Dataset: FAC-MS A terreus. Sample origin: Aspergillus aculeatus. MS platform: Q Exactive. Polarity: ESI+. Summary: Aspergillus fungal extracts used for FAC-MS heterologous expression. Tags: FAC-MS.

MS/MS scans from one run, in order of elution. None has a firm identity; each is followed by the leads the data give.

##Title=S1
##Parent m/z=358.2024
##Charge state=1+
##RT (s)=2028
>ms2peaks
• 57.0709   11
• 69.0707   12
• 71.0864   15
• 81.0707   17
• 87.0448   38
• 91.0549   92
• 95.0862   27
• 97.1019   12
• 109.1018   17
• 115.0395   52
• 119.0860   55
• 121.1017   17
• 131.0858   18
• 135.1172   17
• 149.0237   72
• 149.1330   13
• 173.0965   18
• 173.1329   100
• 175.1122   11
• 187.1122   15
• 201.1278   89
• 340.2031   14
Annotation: Fragments with one fitting formula: 173.1329 C13H17+, 131.0858 C10H11+, 121.1017 C9H13+, 119.0860 C9H11+, 115.0395 C5H7O3+, 109.1018 C8H13+, 97.1019 C7H13+, 95.0862 C7H11+, 91.0549 C7H7+, 87.0448 C4H7O2+, 81.0707 C6H9+, 71.0864 C5H11+, 69.0707 C5H9+. No formula scored well. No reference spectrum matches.

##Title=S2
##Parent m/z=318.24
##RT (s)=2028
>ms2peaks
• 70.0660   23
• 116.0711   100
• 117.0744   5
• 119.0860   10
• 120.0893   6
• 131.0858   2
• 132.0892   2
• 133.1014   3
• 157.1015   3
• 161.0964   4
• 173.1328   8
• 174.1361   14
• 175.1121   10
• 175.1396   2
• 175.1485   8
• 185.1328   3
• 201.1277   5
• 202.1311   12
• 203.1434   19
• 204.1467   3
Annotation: Fragments with one fitting formula: 116.0711 C5H10NO2+, 70.0660 C4H8N+. No formula scored well. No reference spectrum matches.

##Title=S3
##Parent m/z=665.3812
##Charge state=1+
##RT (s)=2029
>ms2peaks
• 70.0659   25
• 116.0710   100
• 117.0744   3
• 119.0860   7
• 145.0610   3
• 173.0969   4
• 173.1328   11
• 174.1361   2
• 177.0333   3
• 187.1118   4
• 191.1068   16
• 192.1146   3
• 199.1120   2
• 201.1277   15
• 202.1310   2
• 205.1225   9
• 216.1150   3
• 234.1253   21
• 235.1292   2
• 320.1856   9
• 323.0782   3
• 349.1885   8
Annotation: Fragments with one fitting formula: 173.1328 C13H17+, 119.0860 C9H11+, 116.0710 C5H10NO2+, 70.0659 C4H8N+. No formula scored well. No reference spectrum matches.

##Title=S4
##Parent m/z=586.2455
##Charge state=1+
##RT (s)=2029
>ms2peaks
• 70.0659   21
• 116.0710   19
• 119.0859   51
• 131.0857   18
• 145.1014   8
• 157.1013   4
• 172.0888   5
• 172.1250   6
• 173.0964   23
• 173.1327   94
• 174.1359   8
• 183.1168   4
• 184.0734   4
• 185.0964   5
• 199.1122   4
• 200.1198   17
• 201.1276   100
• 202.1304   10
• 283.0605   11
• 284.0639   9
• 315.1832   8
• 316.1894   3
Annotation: Fragments with one fitting formula: 173.1327 C13H17+, 145.1014 C11H13+, 131.0857 C10H11+, 119.0859 C9H11+, 116.0710 C5H10NO2+, 70.0659 C4H8N+. No formula scored well. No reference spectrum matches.

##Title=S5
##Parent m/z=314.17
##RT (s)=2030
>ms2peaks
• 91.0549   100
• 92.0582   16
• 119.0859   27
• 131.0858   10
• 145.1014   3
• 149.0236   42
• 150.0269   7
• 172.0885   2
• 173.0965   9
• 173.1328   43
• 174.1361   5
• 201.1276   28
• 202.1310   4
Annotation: Fragments with one fitting formula: 173.1328 C13H17+, 131.0858 C10H11+, 119.0859 C9H11+, 91.0549 C7H7+. No formula scored well. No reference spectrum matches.

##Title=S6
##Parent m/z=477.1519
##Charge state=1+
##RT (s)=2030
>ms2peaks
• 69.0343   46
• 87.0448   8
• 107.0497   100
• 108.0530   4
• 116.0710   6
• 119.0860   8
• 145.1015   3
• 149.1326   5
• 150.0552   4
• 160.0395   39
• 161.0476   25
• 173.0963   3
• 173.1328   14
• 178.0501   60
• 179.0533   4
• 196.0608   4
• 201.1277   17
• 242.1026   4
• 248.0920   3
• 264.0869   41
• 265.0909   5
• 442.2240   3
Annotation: Fragments with one fitting formula: 173.1328 C13H17+, 119.0860 C9H11+, 116.0710 C5H10NO2+, 107.0497 C7H7O+, 87.0448 C4H7O2+, 69.0343 C4H5O+. No formula scored well. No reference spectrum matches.

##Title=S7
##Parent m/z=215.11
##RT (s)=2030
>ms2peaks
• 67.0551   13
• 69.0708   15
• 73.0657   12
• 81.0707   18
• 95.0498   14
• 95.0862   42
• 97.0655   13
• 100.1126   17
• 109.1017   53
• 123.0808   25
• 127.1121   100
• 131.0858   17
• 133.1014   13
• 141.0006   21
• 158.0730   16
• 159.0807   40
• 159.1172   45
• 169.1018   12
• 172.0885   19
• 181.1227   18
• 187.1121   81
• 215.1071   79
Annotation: Fragments with one fitting formula: 127.1121 C8H15O+, 123.0808 C8H11O+, 109.1017 C8H13+, 97.0655 C6H9O+, 95.0862 C7H11+, 95.0498 C6H7O+, 81.0707 C6H9+, 73.0657 C4H9O+, 69.0708 C5H9+, 67.0551 C5H7+. No formula scored well. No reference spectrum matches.

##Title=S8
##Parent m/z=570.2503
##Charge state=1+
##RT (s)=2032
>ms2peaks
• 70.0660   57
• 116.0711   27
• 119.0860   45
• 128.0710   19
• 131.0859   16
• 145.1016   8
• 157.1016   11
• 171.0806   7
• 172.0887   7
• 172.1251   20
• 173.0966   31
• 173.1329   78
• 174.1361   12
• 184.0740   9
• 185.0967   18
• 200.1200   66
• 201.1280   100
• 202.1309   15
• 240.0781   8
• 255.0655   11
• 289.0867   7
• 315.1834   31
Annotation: Fragments with one fitting formula: 173.1329 C13H17+, 157.1016 C12H13+, 145.1016 C11H13+, 131.0859 C10H11+, 128.0710 C6H10NO2+, 119.0860 C9H11+, 116.0711 C5H10NO2+, 70.0660 C4H8N+. No formula scored well. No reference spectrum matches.

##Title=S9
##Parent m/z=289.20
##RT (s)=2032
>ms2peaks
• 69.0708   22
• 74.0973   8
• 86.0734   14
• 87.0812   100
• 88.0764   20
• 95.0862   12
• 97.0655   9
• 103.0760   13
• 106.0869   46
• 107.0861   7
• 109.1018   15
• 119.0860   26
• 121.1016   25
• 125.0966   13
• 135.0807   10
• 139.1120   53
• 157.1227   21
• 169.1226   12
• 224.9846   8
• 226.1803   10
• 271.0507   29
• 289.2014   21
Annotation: Fragments with one fitting formula: 125.0966 C8H13O+, 121.1016 C9H13+, 119.0860 C9H11+, 109.1018 C8H13+, 107.0861 C8H11+, 103.0760 C5H11O2+, 97.0655 C6H9O+, 95.0862 C7H11+, 88.0764 C4H10NO+, 87.0812 C5H11O+, 74.0973 C4H12N+, 69.0708 C5H9+. No formula scored well. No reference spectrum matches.

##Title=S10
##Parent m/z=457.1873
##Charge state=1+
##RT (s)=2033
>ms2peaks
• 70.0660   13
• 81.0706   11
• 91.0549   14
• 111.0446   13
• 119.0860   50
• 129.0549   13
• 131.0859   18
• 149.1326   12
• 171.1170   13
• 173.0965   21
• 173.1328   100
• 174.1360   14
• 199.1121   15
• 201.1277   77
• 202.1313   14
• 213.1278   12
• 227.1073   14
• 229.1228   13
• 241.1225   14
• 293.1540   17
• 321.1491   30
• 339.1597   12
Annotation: Fragments with one fitting formula: 173.1328 C13H17+, 171.1170 C13H15+, 131.0859 C10H11+, 129.0549 C6H9O3+, 119.0860 C9H11+, 111.0446 C6H7O2+, 91.0549 C7H7+, 81.0706 C6H9+, 70.0660 C4H8N+. No formula scored well. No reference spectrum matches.

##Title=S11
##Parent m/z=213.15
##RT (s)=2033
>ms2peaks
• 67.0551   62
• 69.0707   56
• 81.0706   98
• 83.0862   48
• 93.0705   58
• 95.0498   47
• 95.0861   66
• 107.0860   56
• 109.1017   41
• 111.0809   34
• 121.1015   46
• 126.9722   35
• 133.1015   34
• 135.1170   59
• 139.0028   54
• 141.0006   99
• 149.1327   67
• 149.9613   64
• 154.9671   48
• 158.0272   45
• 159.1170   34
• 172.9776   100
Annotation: Fragments with one fitting formula: 159.1170 C12H15+, 121.1015 C9H13+, 111.0809 C7H11O+, 109.1017 C8H13+, 107.0860 C8H11+, 95.0861 C7H11+, 95.0498 C6H7O+, 93.0705 C7H9+, 83.0862 C6H11+, 81.0706 C6H9+, 69.0707 C5H9+, 67.0551 C5H7+. No formula scored well. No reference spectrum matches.

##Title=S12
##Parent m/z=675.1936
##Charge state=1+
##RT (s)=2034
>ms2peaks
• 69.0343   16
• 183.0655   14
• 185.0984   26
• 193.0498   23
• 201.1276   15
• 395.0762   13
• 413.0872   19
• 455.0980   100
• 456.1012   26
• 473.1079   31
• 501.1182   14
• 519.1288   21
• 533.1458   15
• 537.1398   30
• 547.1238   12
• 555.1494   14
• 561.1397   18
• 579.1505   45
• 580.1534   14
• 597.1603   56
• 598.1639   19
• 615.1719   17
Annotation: Fragments with one fitting formula: 69.0343 C4H5O+. No formula scored well. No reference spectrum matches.

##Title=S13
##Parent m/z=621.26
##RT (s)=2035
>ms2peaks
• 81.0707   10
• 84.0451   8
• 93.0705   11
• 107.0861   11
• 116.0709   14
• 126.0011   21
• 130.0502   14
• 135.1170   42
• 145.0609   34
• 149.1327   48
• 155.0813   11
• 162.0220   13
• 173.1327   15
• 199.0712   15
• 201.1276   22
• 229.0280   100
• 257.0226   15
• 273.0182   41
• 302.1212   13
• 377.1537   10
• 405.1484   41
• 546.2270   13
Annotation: Fragments with one fitting formula: 173.1327 C13H17+, 145.0609 C5H9N2O3+, 130.0502 C5H8NO3+, 116.0709 C5H10NO2+, 107.0861 C8H11+, 93.0705 C7H9+, 84.0451 C4H6NO+, 81.0707 C6H9+. No formula scored well. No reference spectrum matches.

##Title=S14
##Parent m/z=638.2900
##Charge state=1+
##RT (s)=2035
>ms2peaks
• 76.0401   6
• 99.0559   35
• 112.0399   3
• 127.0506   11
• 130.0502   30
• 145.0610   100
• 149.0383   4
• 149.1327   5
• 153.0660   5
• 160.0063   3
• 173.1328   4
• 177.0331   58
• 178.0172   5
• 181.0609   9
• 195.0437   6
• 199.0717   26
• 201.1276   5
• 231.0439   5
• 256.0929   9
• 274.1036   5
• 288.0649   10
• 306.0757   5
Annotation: Fragments with one fitting formula: 145.0610 C5H9N2O3+, 130.0502 C5H8NO3+, 127.0506 C5H7N2O2+, 99.0559 C4H7N2O+, 76.0401 C2H6NO2+. No formula scored well. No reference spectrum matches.

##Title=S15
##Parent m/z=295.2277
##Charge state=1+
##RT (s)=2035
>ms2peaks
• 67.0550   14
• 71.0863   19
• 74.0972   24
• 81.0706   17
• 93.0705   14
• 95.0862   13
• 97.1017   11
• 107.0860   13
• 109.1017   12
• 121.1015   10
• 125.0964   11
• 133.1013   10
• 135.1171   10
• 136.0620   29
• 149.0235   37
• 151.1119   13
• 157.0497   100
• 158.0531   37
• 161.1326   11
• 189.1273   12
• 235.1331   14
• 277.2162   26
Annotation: Fragments with one fitting formula: 161.1326 C12H17+, 133.1013 C10H13+, 125.0964 C8H13O+, 121.1015 C9H13+, 109.1017 C8H13+, 107.0860 C8H11+, 97.1017 C7H13+, 95.0862 C7H11+, 93.0705 C7H9+, 81.0706 C6H9+, 74.0972 C4H12N+, 71.0863 C5H11+, 67.0550 C5H7+. No formula scored well. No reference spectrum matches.

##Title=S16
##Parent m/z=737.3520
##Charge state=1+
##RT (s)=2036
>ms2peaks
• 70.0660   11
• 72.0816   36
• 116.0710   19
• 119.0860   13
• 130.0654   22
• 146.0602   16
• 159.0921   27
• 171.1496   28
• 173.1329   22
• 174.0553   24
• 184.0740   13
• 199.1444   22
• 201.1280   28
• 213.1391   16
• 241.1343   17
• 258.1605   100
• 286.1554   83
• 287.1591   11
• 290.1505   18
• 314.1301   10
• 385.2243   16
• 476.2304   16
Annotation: Fragments with one fitting formula: 173.1329 C13H17+, 159.0921 C10H11N2+, 130.0654 C9H8N+, 119.0860 C9H11+, 116.0710 C5H10NO2+, 72.0816 C4H10N+, 70.0660 C4H8N+. No formula scored well. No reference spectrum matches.

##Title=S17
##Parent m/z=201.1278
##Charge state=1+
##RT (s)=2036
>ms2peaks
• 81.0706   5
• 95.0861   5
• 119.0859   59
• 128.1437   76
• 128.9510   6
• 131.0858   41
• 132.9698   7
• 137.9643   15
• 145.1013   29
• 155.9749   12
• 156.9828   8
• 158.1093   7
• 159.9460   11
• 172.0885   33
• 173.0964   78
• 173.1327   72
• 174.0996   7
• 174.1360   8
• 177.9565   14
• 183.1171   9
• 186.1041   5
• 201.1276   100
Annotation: Fragments with one fitting formula: 173.1327 C13H17+, 145.1013 C11H13+, 131.0858 C10H11+, 128.1437 C8H18N+, 119.0859 C9H11+, 95.0861 C7H11+, 81.0706 C6H9+. No formula scored well. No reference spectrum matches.

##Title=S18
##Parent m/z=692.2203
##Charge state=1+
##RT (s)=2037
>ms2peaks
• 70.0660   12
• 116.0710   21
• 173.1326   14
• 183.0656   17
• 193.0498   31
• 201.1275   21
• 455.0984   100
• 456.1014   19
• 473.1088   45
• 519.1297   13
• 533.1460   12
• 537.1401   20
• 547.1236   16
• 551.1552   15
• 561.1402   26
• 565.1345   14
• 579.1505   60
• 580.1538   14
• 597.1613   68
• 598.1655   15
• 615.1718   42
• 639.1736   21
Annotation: Fragments with one fitting formula: 173.1326 C13H17+, 116.0710 C5H10NO2+, 70.0660 C4H8N+. No formula scored well. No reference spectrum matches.

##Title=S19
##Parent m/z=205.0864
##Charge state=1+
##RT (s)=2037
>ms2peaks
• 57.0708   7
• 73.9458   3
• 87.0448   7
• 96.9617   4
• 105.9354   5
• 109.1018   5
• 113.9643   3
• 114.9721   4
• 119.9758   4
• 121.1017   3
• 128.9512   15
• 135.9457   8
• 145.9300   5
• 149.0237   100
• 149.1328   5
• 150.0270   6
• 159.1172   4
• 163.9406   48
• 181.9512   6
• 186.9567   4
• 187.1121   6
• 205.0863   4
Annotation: Fragments with one fitting formula: 87.0448 C4H7O2+, 57.0708 C4H9+. No formula scored well. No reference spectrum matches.

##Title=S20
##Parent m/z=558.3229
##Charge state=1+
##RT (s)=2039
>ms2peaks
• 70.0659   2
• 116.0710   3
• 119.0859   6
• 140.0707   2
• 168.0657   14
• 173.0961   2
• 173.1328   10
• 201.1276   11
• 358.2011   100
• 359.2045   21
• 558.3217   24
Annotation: Fragments with one fitting formula: 173.1328 C13H17+, 119.0859 C9H11+. No formula scored well. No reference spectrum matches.

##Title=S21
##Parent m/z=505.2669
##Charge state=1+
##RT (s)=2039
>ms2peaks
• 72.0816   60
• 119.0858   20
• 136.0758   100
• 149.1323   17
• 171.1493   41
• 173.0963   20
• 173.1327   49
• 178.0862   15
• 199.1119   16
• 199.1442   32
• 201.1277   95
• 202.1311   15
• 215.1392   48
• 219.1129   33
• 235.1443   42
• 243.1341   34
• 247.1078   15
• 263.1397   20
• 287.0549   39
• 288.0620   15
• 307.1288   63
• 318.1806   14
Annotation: Fragments with one fitting formula: 173.1327 C13H17+, 119.0858 C9H11+, 72.0816 C4H10N+. No formula scored well. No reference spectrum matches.

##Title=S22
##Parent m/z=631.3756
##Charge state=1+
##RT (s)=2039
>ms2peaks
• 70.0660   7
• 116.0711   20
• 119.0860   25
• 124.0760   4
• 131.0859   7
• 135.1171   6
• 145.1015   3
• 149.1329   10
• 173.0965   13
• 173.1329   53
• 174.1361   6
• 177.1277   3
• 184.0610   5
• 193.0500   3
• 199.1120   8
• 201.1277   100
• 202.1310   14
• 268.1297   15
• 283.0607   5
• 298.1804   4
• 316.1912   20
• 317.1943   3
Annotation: Fragments with one fitting formula: 173.1329 C13H17+, 131.0859 C10H11+, 119.0860 C9H11+, 116.0711 C5H10NO2+, 70.0660 C4H8N+. No formula scored well. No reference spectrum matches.
